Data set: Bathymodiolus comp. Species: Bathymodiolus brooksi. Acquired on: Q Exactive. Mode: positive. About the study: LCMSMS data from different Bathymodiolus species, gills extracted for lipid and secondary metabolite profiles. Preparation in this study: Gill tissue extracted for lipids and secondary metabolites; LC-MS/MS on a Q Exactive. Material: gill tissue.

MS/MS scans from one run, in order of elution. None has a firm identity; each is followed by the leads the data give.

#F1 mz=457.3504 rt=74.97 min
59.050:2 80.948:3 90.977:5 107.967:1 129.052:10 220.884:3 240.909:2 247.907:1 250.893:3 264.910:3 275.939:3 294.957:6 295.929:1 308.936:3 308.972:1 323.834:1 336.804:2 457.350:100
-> By mass alone: 59.050 C3H7O+.

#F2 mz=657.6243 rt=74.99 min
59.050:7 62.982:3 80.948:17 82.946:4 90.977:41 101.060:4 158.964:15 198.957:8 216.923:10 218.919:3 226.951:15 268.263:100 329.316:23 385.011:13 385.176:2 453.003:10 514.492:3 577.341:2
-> Ion formula probably C38H81N4O4+.

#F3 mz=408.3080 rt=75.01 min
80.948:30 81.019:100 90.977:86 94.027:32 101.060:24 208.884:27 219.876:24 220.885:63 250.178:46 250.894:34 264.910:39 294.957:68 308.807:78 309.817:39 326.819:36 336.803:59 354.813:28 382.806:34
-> By mass alone: 101.060 C5H9O2+.

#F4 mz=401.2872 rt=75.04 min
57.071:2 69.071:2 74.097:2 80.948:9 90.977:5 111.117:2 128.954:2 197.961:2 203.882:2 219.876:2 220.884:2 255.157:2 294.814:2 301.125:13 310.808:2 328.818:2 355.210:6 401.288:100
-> By mass alone: 111.117 C8H15+, 74.097 C4H12N+, 69.071 C5H9+.

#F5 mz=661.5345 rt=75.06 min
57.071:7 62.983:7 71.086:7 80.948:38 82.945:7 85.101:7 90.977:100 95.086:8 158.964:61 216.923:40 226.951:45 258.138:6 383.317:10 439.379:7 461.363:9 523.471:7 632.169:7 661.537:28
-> Composition C39H74NaO6+; not identified further. Much of the strong signal is not assigned to this ion.

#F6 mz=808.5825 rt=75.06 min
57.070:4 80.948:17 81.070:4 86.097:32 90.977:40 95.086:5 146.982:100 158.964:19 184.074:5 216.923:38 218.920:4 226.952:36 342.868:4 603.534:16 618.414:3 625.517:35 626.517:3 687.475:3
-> C44H84NNaO8P+; most likely C44H84NO8P as [M+Na]+. No structure assigned. Likely class: Glycerophospholipids.
Fragment ions: 86.097: C5H12N+; 95.086: C7H11+; 146.982: C2H5NaO4P+; 603.534: C37H72NaO4+

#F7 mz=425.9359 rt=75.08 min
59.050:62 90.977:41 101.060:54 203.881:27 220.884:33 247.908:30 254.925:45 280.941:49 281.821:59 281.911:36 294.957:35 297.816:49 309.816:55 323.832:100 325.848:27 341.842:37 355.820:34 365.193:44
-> Likely inorganic or metal-containing ion.

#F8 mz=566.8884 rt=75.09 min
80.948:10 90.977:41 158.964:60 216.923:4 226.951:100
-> Likely inorganic or metal-containing ion.

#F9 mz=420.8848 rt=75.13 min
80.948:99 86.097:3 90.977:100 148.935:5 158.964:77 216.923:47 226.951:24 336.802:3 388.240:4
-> Likely inorganic or metal-containing ion.

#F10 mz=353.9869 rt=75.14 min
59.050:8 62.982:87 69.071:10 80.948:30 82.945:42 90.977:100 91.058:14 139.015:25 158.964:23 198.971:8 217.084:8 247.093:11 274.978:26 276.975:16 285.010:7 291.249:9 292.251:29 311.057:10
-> Likely inorganic or metal-containing ion.

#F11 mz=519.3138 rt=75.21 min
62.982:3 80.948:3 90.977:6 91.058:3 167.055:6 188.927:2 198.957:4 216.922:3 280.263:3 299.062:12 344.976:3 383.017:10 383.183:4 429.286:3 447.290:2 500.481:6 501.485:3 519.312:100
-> Unassigned.

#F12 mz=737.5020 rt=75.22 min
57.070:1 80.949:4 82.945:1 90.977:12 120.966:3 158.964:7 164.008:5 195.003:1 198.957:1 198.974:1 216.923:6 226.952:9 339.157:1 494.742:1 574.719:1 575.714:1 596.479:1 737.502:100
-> By mass alone: 57.070 C4H9+.

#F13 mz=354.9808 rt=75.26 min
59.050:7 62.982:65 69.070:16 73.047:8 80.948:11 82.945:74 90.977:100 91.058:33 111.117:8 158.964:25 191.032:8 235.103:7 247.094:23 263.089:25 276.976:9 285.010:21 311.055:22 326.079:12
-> By mass alone: 111.117 C8H15+, 69.070 C5H9+, 59.050 C3H7O+.

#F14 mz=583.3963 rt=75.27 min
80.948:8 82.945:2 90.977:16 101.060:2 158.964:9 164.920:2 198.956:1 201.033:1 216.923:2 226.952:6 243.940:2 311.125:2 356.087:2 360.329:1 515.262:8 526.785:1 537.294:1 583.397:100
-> By mass alone: 101.060 C5H9O2+.

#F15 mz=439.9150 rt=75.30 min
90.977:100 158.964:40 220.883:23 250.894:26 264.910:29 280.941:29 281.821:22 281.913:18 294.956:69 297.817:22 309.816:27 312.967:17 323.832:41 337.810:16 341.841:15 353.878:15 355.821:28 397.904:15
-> Likely inorganic or metal-containing ion.

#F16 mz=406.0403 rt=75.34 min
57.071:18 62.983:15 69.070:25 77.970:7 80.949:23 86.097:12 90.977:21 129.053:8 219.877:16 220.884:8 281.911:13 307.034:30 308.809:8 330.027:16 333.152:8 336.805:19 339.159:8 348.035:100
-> By mass alone: 86.097 C5H12N+, 69.070 C5H9+.

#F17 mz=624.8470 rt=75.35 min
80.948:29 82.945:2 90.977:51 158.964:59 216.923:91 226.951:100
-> Likely inorganic or metal-containing ion.

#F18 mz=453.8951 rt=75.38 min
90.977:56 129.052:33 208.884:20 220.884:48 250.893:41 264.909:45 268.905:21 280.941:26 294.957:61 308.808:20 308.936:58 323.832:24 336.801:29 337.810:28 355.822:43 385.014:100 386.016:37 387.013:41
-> Likely inorganic or metal-containing ion.

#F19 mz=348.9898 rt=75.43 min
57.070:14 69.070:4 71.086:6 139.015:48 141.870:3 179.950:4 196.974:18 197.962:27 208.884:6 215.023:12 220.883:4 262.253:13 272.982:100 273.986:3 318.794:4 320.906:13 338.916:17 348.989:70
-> Tentatively Tris(1-chloro-2-propyl)phosphate, CC(CCl)OP(=O)(OC(C)CCl)OC(C)CCl (C9H18Cl3O4P, [M+Na]+).

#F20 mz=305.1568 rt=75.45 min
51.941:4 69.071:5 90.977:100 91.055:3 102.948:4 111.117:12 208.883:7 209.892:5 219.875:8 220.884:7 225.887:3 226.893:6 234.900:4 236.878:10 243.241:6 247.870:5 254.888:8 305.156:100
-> By mass alone: 111.117 C8H15+, 69.071 C5H9+.

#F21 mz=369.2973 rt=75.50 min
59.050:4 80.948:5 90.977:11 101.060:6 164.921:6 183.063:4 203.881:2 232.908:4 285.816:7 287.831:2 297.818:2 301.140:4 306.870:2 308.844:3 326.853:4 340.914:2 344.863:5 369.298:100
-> By mass alone: 101.060 C5H9O2+.

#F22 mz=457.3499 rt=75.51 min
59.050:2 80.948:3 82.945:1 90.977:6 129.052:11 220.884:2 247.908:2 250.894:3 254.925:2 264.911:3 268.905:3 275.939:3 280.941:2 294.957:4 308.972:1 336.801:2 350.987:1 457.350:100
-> No annotation.

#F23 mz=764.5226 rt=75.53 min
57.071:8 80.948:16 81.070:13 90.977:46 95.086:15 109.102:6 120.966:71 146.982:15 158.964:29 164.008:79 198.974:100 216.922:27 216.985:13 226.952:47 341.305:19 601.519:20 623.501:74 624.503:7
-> Composition C41H76NNaO8P+; not identified further.

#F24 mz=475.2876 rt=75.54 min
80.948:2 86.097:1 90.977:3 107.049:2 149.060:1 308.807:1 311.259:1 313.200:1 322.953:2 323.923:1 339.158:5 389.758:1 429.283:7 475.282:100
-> Mass differences fit CH2O2 to 429.283. By mass alone: 107.049 C7H7O+, 86.097 C5H12N+.

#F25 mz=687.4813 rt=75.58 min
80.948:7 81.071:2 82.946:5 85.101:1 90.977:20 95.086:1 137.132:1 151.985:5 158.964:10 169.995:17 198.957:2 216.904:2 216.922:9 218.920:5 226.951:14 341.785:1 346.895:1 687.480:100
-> By mass alone: 95.086 C7H11+, 85.101 C6H13+.
